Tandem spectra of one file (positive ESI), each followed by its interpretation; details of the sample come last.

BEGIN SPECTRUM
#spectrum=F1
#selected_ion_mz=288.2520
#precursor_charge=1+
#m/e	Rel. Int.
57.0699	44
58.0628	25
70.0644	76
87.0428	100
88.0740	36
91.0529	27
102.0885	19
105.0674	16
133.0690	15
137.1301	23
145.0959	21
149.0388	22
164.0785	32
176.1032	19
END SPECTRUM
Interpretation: Ion C16H34NO3+, likely [M+H]+ of C16H33NO3; structure open. Elutes at 1.8 min.
Peak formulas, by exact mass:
- m/z 57.0699 C4H9+
- m/z 70.0644 C4H8N+
- m/z 87.0428 C4H7O2+
- m/z 88.0740 C4H10NO+
- m/z 91.0529 C7H7+ loss of C9H27NO3

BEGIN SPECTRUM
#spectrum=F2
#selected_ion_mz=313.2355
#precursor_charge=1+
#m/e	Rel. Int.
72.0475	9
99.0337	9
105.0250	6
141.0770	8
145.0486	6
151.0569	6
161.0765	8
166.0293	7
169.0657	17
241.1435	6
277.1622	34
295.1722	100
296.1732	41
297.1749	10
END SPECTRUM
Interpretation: Best ion formula, uncertain: C18H33O4+. A better scan would help confirm this. Much of the strong signal is not assigned to this ion. Elutes at 1.9 min.

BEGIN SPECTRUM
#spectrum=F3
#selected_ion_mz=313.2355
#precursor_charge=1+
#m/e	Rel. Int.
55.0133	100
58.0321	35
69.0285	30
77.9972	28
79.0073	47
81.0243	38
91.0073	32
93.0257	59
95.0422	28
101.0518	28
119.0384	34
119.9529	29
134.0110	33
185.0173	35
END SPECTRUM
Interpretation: Best ion formula, uncertain: C18H33O4+. A better scan would help confirm this. Much of the strong signal is not assigned to this ion. Elutes at 1.9 min.

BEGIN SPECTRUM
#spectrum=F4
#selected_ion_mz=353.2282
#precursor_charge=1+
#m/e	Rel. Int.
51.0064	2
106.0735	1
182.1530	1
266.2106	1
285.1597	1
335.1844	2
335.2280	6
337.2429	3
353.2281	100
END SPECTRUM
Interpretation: Best ion formula, uncertain: C18H34NaO5+. A better scan would help confirm this. Elutes at 1.9 min.

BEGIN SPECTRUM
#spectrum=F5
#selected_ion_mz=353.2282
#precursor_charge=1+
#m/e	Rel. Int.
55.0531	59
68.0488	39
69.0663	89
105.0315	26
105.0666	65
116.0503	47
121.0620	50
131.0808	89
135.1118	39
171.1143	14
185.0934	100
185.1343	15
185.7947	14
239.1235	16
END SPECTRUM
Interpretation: Best ion formula, uncertain: C18H34NaO5+. A better scan would help confirm this. Elutes at 1.9 min.

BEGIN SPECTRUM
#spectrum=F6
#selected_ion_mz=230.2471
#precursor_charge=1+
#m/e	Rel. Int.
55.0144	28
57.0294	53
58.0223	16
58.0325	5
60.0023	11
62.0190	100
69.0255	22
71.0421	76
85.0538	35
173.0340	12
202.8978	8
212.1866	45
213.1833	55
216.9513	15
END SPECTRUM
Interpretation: Best ion formula, uncertain: C14H32NO+. Much of the strong signal is not assigned to this ion. Elutes at 2.0 min.

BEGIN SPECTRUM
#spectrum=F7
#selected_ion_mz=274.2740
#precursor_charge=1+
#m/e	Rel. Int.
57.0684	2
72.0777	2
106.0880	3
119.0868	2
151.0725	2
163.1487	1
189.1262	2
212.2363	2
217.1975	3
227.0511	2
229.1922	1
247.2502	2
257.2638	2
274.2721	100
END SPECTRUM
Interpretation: Best ion formula, uncertain: C16H36NO2+. Elutes at 2.0 min.

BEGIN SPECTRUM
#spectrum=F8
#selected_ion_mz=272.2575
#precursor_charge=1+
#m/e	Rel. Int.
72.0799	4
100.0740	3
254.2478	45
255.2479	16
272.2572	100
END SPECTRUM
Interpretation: Ion C16H34NO2+, likely [M+H]+ of C16H33NO2; structure open. Elutes at 2.0 min.
Candidates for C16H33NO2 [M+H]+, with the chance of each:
- CCCCCCCCCCCCN1CCOC(O)C1 (in silico) 0.11
- not listed 0.89
Peak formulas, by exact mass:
- m/z 72.0799 C4H10N+
- m/z 100.0740 C5H10NO+ loss of C11H24O
- m/z 254.2478 C16H32NO+ loss of H2O
- m/z 272.2572 precursor

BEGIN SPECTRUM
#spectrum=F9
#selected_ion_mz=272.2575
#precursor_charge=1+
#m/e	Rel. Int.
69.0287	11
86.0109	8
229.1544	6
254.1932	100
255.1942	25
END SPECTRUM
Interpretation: Best ion formula, uncertain: C16H34NO2+. Elutes at 2.0 min.

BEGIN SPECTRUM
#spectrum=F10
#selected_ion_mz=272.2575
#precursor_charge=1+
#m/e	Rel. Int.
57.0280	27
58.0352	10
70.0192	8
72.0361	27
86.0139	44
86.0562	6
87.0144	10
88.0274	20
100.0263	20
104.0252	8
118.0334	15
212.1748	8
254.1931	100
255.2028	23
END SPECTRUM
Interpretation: Best ion formula, uncertain: C16H34NO2+. Much of the strong signal is not assigned to this ion. Elutes at 2.0 min.

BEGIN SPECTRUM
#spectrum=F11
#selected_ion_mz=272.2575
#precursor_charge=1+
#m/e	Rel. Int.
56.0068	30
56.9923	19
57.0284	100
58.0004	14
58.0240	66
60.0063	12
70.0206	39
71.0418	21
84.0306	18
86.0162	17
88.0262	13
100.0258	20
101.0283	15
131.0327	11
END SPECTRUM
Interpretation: Best ion formula, uncertain: C16H34NO2+. Much of the strong signal is not assigned to this ion. Elutes at 2.0 min.

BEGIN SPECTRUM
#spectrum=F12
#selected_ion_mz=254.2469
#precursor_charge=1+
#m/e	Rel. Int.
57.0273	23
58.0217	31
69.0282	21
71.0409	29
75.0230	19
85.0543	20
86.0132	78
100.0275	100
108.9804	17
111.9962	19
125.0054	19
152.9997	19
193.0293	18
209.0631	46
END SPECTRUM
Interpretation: Best ion formula, uncertain: C16H32NO+. Another ion of the same compound would help confirm this. Elutes at 2.0 min.

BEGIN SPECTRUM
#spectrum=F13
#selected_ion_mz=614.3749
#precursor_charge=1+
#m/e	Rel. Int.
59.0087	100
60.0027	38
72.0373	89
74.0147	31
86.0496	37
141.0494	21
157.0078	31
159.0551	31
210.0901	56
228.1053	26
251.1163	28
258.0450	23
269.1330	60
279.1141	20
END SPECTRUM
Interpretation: Best ion formula, uncertain: C29H52N5O9+. A better scan would help confirm this. Elutes at 2.0 min.
Candidates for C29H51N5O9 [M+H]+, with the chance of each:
- Stephensiolide B, CCCCCCCC(=O)NC1C(=O)NC(CO)C(=O)NC(CO)C(=O)NC(C(C)C)C(=O)NC(C(C)CC)C(=O)OC1C 0.35
- not listed 0.65
Peak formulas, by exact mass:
- m/z 141.0494 C2H9N2O5+
- m/z 159.0551 C9H7N2O+
- m/z 210.0901 C14H12NO+
- m/z 251.1163 C16H15N2O+
- m/z 258.0450 C7H8N5O6+

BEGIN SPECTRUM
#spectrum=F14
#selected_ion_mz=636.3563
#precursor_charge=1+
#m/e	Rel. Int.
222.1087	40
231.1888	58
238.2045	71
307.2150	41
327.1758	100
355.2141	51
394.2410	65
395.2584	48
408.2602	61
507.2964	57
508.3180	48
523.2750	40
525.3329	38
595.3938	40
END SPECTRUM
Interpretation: Ion C29H51N5NaO9+, likely [M+Na]+ of C29H51N5O9; structure open. Another ion of the same compound would help confirm this. Elutes at 2.0 min.
Peak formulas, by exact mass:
- m/z 355.2141 C13H31N4O7+

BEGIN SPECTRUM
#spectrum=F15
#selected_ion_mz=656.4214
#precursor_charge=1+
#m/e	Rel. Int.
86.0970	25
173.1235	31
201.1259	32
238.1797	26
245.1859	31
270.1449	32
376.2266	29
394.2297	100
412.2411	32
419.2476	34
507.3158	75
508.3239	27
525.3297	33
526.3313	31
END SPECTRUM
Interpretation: Low-mass fragments fit 86.0970 C5H12N+. Elutes at 2.1 min.

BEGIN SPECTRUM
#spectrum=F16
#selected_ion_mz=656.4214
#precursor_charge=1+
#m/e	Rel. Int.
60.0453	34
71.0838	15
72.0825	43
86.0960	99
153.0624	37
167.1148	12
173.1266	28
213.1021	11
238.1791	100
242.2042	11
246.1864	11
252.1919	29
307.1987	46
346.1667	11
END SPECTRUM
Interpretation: Low-mass fragments fit 86.0960 C5H12N+, 71.0838 C5H11+, 60.0453 C2H6NO+. Elutes at 2.1 min.

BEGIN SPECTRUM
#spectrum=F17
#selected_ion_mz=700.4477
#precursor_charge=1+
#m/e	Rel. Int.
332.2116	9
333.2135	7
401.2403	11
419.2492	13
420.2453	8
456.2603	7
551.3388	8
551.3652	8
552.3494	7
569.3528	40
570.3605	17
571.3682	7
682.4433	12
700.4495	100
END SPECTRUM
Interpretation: No confident match or formula. Elutes at 2.1 min.

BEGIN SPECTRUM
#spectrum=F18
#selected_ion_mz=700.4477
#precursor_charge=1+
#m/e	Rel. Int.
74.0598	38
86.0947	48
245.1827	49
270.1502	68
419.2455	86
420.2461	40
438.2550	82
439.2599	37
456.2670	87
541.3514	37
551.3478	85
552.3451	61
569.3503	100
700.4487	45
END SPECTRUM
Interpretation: Low-mass fragments fit 86.0947 C5H12N+, 74.0598 C3H8NO+. Elutes at 2.1 min.

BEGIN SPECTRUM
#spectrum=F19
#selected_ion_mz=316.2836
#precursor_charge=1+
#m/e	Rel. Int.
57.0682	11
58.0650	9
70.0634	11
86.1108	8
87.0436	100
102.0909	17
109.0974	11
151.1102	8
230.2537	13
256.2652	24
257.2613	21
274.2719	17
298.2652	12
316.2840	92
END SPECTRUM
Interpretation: Tentatively 2-[dodecyl(2-hydroxyethyl)amino]ethyl acetate, CCCCCCCCCCCCN(CCO)CCOC(C)=O or a related isomer (C18H37NO3, [M+H]+). Elutes at 2.1 min.
Candidates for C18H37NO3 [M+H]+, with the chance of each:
- 2-[dodecyl(2-hydroxyethyl)amino]ethyl acetate, CCCCCCCCCCCCN(CCO)CCOC(C)=O 0.51
- not listed 0.49
Peak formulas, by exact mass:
- m/z 57.0682 C4H9+
- m/z 58.0650 C3H8N+
- m/z 70.0634 C4H8N+
- m/z 87.0436 C4H7O2+
- m/z 102.0909 C5H12NO+
- m/z 151.1102 C10H15O+ loss of C8H23NO2
- m/z 256.2652 C16H34NO+ loss of C2H4O2
- m/z 274.2719 C16H36NO2+ loss of C2H2O
- m/z 316.2840 precursor

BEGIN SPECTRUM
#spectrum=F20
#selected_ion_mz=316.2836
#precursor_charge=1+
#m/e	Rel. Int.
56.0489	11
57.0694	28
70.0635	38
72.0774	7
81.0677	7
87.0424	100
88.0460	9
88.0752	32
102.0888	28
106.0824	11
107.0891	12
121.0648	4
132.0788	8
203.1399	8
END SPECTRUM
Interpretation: Composition C18H38NO3+; not identified further. A better scan would help confirm this. Elutes at 2.1 min.
Peak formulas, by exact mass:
- m/z 56.0489 C3H6N+
- m/z 57.0694 C4H9+
- m/z 70.0635 C4H8N+
- m/z 87.0424 C4H7O2+
- m/z 88.0752 C4H10NO+
- m/z 121.0648 C8H9O+ loss of C10H29NO2

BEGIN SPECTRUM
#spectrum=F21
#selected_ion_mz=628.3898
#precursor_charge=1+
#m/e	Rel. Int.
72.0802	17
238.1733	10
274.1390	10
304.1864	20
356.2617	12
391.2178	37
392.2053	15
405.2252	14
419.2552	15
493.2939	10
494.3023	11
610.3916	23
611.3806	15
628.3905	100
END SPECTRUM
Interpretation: Ion C30H54N5O9+, likely [M+H]+ of C30H53N5O9; structure open. A better scan would help confirm this. Elutes at 2.1 min.
Candidates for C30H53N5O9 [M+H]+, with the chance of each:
- Stephensiolide C, CCCCCCCCCC(=O)NC1C(=O)NC(CO)C(=O)NC(CO)C(=O)NC(C(C)C)C(=O)NC(C(C)C)C(=O)OC1C 0.24
- not listed 0.76
Peak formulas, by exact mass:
- m/z 72.0802 C4H10N+
- m/z 238.1733 C9H24N3O4+
- m/z 274.1390 C11H20N3O5+
- m/z 304.1864 C13H26N3O5+
- m/z 356.2617 C17H34N5O3+
- m/z 628.3905 precursor

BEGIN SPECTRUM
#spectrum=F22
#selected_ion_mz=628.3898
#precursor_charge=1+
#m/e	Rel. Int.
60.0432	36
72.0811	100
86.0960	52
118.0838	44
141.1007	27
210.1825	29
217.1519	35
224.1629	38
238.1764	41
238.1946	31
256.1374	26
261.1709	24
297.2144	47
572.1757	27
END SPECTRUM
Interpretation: Best ion formula, uncertain: C30H54N5O9+. Elutes at 2.1 min.
Candidates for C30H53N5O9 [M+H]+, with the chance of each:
- Stephensiolide C, CCCCCCCCCC(=O)NC1C(=O)NC(CO)C(=O)NC(CO)C(=O)NC(C(C)C)C(=O)NC(C(C)C)C(=O)OC1C 0.38
- not listed 0.62
Peak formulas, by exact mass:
- m/z 60.0432 C2H6NO+
- m/z 72.0811 C4H10N+
- m/z 86.0960 C5H12N+
- m/z 224.1629 C13H22NO2+
- m/z 238.1764 C9H24N3O4+

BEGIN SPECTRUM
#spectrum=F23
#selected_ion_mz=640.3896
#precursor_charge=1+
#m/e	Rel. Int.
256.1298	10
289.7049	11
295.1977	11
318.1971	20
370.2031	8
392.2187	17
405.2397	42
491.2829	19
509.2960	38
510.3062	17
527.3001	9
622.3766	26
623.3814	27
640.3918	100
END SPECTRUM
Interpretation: Losses from the precursor: H2O to 622.3766. Elutes at 2.1 min.

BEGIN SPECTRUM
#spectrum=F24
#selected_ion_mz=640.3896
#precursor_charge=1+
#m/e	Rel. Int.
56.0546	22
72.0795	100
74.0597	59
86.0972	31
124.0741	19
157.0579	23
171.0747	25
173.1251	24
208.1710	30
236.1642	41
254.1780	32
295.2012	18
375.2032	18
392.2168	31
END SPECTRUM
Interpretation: Low-mass fragments fit 86.0972 C5H12N+, 74.0597 C3H8NO+, 72.0795 C4H10N+. Elutes at 2.1 min.

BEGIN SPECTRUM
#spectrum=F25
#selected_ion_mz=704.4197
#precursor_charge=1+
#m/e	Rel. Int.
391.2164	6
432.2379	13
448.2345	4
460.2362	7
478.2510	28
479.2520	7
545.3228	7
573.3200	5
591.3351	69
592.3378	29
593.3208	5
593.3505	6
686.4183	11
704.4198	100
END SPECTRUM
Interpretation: Ranked ion formulas (unconfirmed): C35H62NO13+ 0.24. Elutes at 2.2 min.

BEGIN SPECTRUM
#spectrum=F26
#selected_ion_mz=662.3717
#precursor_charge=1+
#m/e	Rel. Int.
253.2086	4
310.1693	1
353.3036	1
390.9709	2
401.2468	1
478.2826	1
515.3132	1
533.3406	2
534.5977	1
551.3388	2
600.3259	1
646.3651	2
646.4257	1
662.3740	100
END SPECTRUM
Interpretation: Best ion formula, uncertain: C31H53N5NaO9+. Another ion of the same compound would help confirm this. Elutes at 2.2 min.
Peak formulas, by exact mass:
- m/z 310.1693 C10H24N5O6+
- m/z 600.3259 C30H47N3NaO8+ loss of CH6N2O
- m/z 662.3740 precursor

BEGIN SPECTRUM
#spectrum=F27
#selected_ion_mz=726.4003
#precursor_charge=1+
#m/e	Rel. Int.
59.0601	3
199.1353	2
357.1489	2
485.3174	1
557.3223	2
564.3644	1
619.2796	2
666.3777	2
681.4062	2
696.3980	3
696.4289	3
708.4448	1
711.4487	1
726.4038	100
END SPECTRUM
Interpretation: Losses from the precursor: C2H4O2 to 666.3777. Low-mass fragments fit 59.0601 C2H7N2+. Elutes at 2.2 min.

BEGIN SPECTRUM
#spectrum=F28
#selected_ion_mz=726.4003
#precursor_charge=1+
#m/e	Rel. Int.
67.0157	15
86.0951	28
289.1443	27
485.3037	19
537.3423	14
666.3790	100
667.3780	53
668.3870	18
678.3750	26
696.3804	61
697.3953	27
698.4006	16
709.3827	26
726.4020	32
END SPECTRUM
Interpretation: Losses from the precursor: CO to 698.4006, C2H4O2 to 666.3790. Low-mass fragments fit 86.0951 C5H12N+. Elutes at 2.2 min.

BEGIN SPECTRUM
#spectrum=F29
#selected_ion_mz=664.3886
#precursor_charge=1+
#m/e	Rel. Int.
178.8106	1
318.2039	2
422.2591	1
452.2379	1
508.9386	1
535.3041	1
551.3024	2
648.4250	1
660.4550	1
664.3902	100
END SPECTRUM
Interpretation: Best ion formula, uncertain: C31H55N5NaO9+. Another ion of the same compound would help confirm this. Elutes at 2.2 min.

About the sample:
Sample origin: Antarctic bacteria
Instrument: Agilent QTOF
Preparation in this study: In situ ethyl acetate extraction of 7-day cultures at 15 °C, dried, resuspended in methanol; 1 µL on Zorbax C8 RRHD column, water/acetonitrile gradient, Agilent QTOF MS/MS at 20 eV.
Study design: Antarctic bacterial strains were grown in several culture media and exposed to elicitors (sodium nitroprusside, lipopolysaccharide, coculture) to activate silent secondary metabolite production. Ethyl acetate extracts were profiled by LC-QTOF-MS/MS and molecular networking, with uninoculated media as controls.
Treatment: sodium nitroprusside (SNP)
Medium: M1
Dataset: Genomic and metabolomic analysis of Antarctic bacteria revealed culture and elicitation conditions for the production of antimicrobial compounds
